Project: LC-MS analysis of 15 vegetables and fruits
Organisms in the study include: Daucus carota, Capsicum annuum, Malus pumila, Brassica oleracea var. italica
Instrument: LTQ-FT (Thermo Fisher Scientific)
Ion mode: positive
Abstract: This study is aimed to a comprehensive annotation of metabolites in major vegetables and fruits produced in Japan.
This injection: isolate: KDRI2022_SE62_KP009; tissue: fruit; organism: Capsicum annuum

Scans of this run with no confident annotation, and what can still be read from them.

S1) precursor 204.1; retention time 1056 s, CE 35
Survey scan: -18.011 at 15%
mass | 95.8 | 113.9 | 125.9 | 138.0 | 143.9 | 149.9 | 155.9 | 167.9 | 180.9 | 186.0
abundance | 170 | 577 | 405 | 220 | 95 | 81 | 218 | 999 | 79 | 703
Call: Best ion formula, uncertain: C8H14NO5+. This spectrum alone may not be enough to confirm it.

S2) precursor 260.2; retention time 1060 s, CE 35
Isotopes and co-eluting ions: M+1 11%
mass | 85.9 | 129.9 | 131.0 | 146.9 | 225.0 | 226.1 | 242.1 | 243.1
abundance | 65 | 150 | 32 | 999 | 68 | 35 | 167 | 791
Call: Best ion formula, uncertain: C11H22N3O4+. This spectrum alone may not be enough to confirm it.

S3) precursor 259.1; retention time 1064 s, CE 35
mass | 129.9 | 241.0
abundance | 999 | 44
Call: Best ion formula, uncertain: C10H15N2O6+. This spectrum alone may not be enough to confirm it.

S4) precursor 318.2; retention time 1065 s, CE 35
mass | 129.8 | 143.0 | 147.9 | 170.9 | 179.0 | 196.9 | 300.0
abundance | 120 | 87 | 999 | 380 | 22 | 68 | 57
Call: Best ion formula, uncertain: C13H24N3O6+. This spectrum alone may not be enough to confirm it.

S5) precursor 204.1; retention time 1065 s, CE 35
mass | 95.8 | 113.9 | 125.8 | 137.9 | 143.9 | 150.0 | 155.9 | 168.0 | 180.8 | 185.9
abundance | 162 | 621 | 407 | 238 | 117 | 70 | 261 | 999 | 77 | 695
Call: Best ion formula, uncertain: C8H14NO5+. This spectrum alone may not be enough to confirm it.

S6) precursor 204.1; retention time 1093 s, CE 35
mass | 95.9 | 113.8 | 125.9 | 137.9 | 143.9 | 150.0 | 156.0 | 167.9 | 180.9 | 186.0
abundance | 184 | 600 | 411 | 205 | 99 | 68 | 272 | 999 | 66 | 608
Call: Best ion formula, uncertain: C8H14NO5+. This spectrum alone may not be enough to confirm it.

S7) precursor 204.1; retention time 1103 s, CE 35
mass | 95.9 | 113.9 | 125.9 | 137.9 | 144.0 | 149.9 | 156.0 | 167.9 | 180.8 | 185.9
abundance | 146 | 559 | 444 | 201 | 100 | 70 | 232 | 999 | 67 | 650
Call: Best ion formula, uncertain: C8H14NO5+. This spectrum alone may not be enough to confirm it.

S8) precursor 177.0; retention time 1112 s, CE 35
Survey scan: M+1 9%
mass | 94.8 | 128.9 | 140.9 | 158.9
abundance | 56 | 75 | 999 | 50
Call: Best ion formula, uncertain: C6H9O6+. This spectrum alone may not be enough to confirm it.

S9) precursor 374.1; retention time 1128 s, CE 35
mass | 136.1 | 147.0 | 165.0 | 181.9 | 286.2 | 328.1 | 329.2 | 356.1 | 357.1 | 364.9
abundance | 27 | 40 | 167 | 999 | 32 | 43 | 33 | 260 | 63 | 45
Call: Best ion formula, uncertain: C15H20NO10+. This spectrum alone may not be enough to confirm it.

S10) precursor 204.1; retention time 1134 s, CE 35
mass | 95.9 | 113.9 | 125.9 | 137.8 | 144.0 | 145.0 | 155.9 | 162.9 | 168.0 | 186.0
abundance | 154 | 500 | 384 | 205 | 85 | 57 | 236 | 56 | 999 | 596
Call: Best ion formula, uncertain: C8H14NO5+. This spectrum alone may not be enough to confirm it.

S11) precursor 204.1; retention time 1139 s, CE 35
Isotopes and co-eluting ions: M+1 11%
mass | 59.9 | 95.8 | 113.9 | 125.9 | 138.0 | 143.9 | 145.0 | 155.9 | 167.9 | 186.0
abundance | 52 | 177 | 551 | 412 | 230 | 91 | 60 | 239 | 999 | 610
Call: Best ion formula, uncertain: C8H14NO5+. This spectrum alone may not be enough to confirm it.

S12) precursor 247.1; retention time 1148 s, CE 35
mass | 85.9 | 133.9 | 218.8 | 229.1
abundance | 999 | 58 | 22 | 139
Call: Best ion formula, uncertain: C10H19N2O5+. This spectrum alone may not be enough to confirm it.

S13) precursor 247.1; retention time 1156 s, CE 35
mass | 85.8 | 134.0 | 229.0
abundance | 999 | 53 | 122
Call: Best ion formula, uncertain: C10H19N2O5+. This spectrum alone may not be enough to confirm it.

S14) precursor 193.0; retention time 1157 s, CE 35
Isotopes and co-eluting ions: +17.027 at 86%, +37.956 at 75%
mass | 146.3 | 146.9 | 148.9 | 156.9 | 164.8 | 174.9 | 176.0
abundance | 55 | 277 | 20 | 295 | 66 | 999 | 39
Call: Best ion formula, uncertain: C6H9O7+. This spectrum alone may not be enough to confirm it.

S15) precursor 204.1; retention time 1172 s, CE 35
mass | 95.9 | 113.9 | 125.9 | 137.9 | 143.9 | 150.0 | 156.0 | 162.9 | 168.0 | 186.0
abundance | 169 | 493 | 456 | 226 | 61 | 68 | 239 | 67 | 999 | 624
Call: Best ion formula, uncertain: C8H14NO5+. This spectrum alone may not be enough to confirm it.
